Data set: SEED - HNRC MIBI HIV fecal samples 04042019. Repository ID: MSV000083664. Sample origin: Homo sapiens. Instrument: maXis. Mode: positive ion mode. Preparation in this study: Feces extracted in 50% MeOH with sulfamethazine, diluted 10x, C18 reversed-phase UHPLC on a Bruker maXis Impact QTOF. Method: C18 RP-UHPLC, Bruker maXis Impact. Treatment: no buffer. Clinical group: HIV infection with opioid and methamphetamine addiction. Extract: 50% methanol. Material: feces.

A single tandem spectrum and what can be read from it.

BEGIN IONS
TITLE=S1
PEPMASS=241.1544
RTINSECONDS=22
241.1553 999 precursor
196.0973 244
114.0910 167 C6H12NO+
100.0748 154 C5H10NO+
84.0810 121 C5H10N+
128.1080 78
166.0968 53
162.0549 49
168.1008 44 C9H14NO2+
144.0976 38
END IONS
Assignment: Best ion formula, uncertain: C12H21N2O3+. Confidence 0.72.
Ranked candidates: CN(C)C1(Cc2cc(C(C)(C)O)on2)COC1 as [M+H]+ (0.16) | 4-(2-morpholin-4-ylethoxy)phenol, Oc1ccc(OCCN2CCOCC2)cc1 as [M+NH4]+ (0.12) | something else (0.72)
